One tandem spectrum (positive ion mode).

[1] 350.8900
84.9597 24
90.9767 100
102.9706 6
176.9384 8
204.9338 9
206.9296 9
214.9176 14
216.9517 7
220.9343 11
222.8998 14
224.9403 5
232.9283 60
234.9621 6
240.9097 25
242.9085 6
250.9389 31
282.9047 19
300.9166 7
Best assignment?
Likely inorganic or metal-containing ion. It comes off at 8.2 min.

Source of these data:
Source given for the study: environmental samples
Mass spectrometer: Q Exactive
Preparation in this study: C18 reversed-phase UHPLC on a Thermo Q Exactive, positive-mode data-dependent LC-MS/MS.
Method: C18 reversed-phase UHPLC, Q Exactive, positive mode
Project: EMP 500 Metabolomics
MassIVE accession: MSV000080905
